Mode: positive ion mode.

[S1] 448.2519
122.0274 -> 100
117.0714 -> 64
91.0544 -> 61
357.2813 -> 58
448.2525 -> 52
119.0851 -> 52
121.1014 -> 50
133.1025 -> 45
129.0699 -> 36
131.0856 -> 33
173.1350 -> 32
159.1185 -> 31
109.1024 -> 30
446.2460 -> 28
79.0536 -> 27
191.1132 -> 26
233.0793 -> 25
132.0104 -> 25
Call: Ion formula probably C25H38NO4S+. A better scan would help confirm this. Eluted at 4.6 min.

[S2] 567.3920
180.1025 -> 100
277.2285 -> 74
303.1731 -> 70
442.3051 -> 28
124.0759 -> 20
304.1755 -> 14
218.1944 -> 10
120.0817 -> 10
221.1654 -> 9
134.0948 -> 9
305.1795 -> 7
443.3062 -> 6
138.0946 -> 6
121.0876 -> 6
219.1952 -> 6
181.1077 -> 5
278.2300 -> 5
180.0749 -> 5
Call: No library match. Formula: undetermined. Small ions: 124.0759 C7H10NO+, 120.0817 C8H10N+. Eluted at 4.6 min.

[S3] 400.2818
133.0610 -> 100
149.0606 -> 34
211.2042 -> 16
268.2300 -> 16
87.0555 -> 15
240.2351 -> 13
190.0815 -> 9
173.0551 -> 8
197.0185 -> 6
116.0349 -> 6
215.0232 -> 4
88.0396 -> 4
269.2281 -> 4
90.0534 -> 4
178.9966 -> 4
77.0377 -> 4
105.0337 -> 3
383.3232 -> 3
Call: Ion formula probably C20H38N3O5+. Eluted at 4.7 min.
Structure candidates for C20H37N3O5 [M+H]+, most likely first: 0.42 CCCCCCCCCCCCCC(=O)NCC(=O)NC(CC(N)=O)C(=O)O; 0.58 none of these

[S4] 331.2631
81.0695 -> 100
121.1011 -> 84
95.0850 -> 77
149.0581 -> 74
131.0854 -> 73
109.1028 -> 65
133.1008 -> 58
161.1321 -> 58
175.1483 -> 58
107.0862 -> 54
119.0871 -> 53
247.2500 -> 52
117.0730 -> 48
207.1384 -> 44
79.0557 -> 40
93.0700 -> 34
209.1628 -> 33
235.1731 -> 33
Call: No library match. Formula: undetermined. Small ions: 131.0854 C10H11+, 121.1011 C9H13+, 107.0862 C8H11+, 93.0700 C7H9+, 81.0695 C6H9+. Eluted at 7.0 min.

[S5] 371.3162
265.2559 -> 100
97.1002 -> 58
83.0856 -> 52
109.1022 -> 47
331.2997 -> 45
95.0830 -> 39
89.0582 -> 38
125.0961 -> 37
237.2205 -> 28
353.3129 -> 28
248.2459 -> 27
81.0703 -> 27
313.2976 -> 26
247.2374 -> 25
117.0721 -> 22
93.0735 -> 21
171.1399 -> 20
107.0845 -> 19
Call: Main product ions: 109.1022 C8H13+, 83.0856 C6H11+. Ion formula probably C22H43O4+. Some main peaks are unassigned, so the spectrum may be mixed. Eluted at 7.5 min.

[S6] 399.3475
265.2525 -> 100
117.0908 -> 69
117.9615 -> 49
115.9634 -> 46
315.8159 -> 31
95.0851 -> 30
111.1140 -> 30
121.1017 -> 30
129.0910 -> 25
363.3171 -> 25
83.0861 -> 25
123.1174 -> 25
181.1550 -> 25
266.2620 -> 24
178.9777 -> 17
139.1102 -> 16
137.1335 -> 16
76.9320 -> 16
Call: Ion formula probably C24H47O4+. Some main peaks are unassigned, so the spectrum may be mixed. Eluted at 8.0 min.

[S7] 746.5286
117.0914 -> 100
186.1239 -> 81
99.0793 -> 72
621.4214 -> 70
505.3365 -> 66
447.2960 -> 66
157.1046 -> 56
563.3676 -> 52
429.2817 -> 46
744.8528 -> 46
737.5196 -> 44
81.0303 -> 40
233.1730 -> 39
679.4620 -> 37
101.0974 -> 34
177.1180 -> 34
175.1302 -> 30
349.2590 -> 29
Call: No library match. Formula: undetermined. Small ions: 117.0914 C6H13O2+. Eluted at 8.2 min.

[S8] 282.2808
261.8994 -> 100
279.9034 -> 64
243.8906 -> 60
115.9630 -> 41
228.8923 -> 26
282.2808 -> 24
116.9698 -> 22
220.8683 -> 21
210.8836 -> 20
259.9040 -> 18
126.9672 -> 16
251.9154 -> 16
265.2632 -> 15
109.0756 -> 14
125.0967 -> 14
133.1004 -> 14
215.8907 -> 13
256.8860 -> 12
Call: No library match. Formula: undetermined. Small ions: 125.0967 C8H13O+. Eluted at 8.7 min.

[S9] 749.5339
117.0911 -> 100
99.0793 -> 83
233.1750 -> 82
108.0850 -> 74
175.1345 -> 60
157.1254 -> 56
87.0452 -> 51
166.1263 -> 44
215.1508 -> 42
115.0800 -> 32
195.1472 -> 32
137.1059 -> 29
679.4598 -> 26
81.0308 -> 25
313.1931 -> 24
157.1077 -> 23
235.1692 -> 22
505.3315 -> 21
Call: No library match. Formula: undetermined. Small ions: 117.0911 C6H13O2+. Eluted at 9.3 min.

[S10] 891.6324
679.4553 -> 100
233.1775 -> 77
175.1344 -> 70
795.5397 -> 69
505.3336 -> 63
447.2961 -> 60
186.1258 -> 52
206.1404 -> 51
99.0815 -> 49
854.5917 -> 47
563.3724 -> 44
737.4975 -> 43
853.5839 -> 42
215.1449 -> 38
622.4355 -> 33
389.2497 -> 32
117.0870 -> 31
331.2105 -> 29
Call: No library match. Formula: undetermined. Eluted at 9.3 min.

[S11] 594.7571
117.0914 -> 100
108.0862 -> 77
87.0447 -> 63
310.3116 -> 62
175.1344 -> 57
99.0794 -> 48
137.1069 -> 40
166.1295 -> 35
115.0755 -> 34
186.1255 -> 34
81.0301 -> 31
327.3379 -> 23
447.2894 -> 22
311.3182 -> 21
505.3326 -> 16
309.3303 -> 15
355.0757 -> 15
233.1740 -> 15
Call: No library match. Formula: undetermined. Small ions: 117.0914 C6H13O2+, 115.0755 C6H11O2+, 87.0447 C4H7O2+. Eluted at 9.3 min.

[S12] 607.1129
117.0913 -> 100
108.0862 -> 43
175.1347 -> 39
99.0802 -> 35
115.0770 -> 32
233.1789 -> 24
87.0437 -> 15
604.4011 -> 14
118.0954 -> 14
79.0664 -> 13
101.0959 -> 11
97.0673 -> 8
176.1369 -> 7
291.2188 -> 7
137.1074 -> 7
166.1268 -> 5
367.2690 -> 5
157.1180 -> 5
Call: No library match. Formula: undetermined. Small ions: 137.1074 C8H13N2+, 117.0913 C6H13O2+, 87.0437 C4H7O2+. Eluted at 9.6 min.

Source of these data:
Organism or sample type: Homo sapiens
Mass spectrometer: maXis
Study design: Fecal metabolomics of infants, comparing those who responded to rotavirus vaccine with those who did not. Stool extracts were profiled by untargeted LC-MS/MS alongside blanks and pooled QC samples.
Sample: clinical group: rotavirus vaccine non-responder; extract: 90% ethanol; treatment: antibiotic use: <1 month; material: stool; cesarean delivery: No
Project: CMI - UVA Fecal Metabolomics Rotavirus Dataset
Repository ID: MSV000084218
